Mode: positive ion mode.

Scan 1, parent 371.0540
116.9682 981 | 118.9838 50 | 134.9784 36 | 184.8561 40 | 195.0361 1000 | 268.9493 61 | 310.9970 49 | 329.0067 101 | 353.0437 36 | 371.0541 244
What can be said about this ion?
Reads as metal adduct ion. RT = 976 s

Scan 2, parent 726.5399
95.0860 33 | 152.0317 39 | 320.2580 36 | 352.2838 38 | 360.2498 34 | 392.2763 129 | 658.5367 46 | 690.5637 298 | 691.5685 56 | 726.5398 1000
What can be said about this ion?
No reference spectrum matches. No confident formula. Fragments with one fitting formula: 95.0860 C7H11+. RT = 964 s

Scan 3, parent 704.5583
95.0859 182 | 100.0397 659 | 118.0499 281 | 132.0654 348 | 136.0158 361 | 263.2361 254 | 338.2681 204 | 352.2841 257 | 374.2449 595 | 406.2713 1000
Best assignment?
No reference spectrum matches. Formula candidates: C41H74N3O6+ (score 0.10, explains 83%). Fragments with one fitting formula: 132.0654 C5H10NO3+, 118.0499 C4H8NO3+, 100.0397 C4H6NO2+, 95.0859 C7H11+. RT = 969 s

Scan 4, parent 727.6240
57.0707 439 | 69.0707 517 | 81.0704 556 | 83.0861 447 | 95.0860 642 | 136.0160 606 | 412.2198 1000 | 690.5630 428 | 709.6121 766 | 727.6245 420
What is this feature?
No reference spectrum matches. No confident formula. Fragments with one fitting formula: 95.0860 C7H11+, 83.0861 C6H11+, 81.0704 C6H9+. RT = 973 s

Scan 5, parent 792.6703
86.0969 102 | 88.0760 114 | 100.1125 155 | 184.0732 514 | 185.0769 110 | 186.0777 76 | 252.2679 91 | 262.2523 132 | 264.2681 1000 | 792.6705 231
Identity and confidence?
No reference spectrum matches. No confident formula. Fragments with one fitting formula: 100.1125 C6H14N+, 88.0760 C4H10NO+, 86.0969 C5H12N+. RT = 965 s

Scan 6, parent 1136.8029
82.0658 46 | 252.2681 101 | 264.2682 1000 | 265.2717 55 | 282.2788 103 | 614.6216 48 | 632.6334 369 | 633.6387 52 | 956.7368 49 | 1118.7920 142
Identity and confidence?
The ion is C60H114NO18+. RT = 970 s

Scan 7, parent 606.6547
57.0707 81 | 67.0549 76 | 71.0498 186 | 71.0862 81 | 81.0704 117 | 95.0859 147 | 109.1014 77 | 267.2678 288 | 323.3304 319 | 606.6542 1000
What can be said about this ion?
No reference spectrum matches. No confident formula. Fragments with one fitting formula: 109.1014 C8H13+, 95.0859 C7H11+, 81.0704 C6H9+, 71.0862 C5H11+, 71.0498 C4H7O+. RT = 965 s

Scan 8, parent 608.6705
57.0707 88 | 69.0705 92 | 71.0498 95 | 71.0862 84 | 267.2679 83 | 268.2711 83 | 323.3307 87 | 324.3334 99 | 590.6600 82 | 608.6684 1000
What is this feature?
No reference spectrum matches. No confident formula. Fragments with one fitting formula: 71.0862 C5H11+, 71.0498 C4H7O+, 69.0705 C5H9+. RT = 964 s

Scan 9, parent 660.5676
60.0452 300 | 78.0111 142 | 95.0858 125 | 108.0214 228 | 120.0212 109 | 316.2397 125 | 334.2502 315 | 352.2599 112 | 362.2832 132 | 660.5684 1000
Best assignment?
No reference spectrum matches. No confident formula. Fragments with one fitting formula: 95.0858 C7H11+. RT = 967 s

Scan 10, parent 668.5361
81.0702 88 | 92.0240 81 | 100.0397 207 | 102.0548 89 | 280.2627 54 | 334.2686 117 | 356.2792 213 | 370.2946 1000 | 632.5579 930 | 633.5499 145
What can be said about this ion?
Reads as inorganic or metal-containing ion. A better scan would help confirm this. RT = 965 s

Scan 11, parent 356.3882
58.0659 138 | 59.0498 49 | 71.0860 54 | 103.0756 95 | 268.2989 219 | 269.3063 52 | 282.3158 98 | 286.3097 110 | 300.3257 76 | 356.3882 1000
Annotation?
Ion formula probably C23H50NO+. RT = 967 s

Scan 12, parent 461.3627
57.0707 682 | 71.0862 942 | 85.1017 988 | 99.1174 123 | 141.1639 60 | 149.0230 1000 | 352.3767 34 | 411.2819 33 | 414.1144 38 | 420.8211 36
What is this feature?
[M+H]+ of C29H48O4; a weak lead is CC(C)CCCCCCCCOC(=O)c1ccccc1C(=O)OCCCCCCCC(C)C or something close to it. Class: Benzene and substituted derivatives. RT = 975 s.
Peak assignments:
  57.0707 C4H9+
  71.0862 C5H11+
  85.1017 C6H13+
  99.1174 C7H15+
  141.1639 C10H21+
  149.0230 C8H5O3+
Structure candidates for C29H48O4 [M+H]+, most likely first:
  0.16 CC(C)CCCCCCCCOC(=O)c1ccccc1C(=O)OCCCCCCCC(C)C
  0.08 1-O-decyl 2-O-undecyl benzene-1,2-dicarboxylate, CCCCCCCCCCCOC(=O)c1ccccc1C(=O)OCCCCCCCCCC
  0.05 CC(C)CCCCCCCCCCOC(=O)c1ccccc1C(=O)OCCCCCC(C)C
  0.04 1-O-decyl 2-O-(9-methyldecyl) benzene-1,2-dicarboxylate, CCCCCCCCCCOC(=O)c1ccccc1C(=O)OCCCCCCCCC(C)C
  0.03 2-O-(8-methylnonyl) 1-O-undecyl benzene-1,2-dicarboxylate, CCCCCCCCCCCOC(=O)c1ccccc1C(=O)OCCCCCCCC(C)C
  0.64 other

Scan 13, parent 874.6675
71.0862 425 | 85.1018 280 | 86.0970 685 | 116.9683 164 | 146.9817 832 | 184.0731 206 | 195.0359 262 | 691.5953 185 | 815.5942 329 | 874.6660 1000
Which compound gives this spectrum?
Ion formula probably C50H94NNaO7P+. RT = 975 s.
Peak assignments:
  71.0862 C5H11+
  85.1018 C6H13+
  86.0970 C5H12N+
  146.9817 C2H5NaO4P+
  815.5942 C47H85NaO7P+ loss of C3H9N
  874.6660 C50H94NNaO7P+ (precursor)

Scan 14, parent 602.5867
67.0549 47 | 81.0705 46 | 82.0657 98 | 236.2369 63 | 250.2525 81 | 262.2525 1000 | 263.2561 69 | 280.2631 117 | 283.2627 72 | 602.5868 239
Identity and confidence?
The ion is C40H76NO2+. RT = 968 s

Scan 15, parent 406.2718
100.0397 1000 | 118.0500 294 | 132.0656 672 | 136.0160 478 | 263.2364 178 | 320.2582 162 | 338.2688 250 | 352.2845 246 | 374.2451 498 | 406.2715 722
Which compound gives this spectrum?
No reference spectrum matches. No confident formula. Fragments with one fitting formula: 132.0656 C5H10NO3+, 118.0500 C4H8NO3+, 100.0397 C4H6NO2+. RT = 964 s

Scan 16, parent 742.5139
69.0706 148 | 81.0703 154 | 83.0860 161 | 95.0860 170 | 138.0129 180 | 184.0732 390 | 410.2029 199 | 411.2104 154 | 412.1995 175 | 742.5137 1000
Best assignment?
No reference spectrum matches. No confident formula. Fragments with one fitting formula: 95.0860 C7H11+, 83.0860 C6H11+, 81.0703 C6H9+. RT = 965 s

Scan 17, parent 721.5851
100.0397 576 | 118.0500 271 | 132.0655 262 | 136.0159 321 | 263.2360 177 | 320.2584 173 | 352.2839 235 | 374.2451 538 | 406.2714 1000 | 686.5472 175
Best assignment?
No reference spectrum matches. No confident formula. Fragments with one fitting formula: 132.0655 C5H10NO3+, 118.0500 C4H8NO3+, 100.0397 C4H6NO2+. RT = 967 s

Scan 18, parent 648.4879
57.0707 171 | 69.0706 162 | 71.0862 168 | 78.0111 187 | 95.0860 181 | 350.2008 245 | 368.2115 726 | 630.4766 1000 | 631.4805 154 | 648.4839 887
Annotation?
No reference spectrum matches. No confident formula. Fragments with one fitting formula: 95.0860 C7H11+, 71.0862 C5H11+, 69.0706 C5H9+. RT = 976 s

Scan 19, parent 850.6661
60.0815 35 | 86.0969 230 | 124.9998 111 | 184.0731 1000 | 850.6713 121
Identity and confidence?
Likely the lipid PC O-42:5 (C50H92NO7P, [M+H]+). RT = 968 s.
Peak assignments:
  86.0969 C5H12N+
  124.9998 C2H6O4P+
  184.0731 C5H15NO4P+
  850.6713 C50H93NO7P+ (precursor)

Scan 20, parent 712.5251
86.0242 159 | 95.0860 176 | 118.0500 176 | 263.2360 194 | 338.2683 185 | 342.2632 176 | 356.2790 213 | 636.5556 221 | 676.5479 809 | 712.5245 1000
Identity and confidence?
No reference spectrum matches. No confident formula. Fragments with one fitting formula: 118.0500 C4H8NO3+, 95.0860 C7H11+, 86.0242 C3H4NO2+. RT = 970 s

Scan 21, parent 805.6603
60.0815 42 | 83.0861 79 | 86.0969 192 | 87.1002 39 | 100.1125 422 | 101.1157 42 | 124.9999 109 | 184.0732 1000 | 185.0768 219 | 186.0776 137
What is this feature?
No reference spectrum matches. No confident formula. Fragments with one fitting formula: 100.1125 C6H14N+, 86.0969 C5H12N+, 83.0861 C6H11+. RT = 969 s

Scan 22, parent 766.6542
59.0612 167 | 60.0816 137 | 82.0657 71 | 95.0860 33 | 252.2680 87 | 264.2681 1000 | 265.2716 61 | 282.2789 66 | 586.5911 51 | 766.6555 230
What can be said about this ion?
Ion formula probably C46H88NO7+. RT = 965 s

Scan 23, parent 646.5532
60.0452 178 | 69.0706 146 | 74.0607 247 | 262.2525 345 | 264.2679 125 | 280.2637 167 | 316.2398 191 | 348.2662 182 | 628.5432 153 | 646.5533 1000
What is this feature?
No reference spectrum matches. No confident formula. Fragments with one fitting formula: 74.0607 C3H8NO+. RT = 966 s

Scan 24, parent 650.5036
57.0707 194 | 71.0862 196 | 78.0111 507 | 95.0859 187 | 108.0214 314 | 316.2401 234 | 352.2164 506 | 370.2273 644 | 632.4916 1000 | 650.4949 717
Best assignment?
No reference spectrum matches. No confident formula. Fragments with one fitting formula: 95.0859 C7H11+, 71.0862 C5H11+. RT = 966 s

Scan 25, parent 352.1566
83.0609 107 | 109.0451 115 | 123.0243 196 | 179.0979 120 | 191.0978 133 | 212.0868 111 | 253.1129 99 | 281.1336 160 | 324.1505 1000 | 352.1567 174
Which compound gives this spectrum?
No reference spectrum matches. No confident formula. Fragments with one fitting formula: 83.0609 C4H7N2+. RT = 972 s

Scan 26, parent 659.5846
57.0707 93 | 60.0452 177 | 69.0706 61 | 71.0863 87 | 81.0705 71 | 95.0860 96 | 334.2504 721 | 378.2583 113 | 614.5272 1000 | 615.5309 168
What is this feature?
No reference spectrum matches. No confident formula. Fragments with one fitting formula: 95.0860 C7H11+, 81.0705 C6H9+, 69.0706 C5H9+. RT = 977 s

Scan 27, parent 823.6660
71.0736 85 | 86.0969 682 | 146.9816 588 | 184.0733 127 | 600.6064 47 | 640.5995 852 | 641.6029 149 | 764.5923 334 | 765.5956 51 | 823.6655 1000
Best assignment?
The ion is C46H93N2NaO6P+. Class: Sphingolipids. RT = 969 s.
Peak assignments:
  86.0969 C5H12N+
  146.9816 C2H5NaO4P+
  600.6064 C39H79NNaO+
  823.6655 C46H93N2NaO6P+ (precursor)

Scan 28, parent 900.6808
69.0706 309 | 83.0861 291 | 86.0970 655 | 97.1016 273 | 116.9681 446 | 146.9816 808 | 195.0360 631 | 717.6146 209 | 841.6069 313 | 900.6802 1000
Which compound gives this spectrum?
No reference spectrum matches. No confident formula. Fragments with one fitting formula: 97.1016 C7H13+, 86.0970 C5H12N+, 83.0861 C6H11+. RT = 971 s

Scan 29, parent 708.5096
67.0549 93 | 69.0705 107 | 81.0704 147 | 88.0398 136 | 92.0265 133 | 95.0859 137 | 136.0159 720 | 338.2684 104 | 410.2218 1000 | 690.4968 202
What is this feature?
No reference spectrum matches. No confident formula. Fragments with one fitting formula: 95.0859 C7H11+, 88.0398 C3H6NO2+, 81.0704 C6H9+, 69.0705 C5H9+. RT = 973 s

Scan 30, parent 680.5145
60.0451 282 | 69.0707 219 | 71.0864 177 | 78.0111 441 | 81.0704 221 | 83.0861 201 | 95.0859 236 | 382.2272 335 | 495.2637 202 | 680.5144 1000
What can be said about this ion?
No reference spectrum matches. No confident formula. Fragments with one fitting formula: 95.0859 C7H11+, 83.0861 C6H11+, 81.0704 C6H9+. RT = 977 s

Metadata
Species: Homo sapiens
Instrument: Q-Exactive MS
Study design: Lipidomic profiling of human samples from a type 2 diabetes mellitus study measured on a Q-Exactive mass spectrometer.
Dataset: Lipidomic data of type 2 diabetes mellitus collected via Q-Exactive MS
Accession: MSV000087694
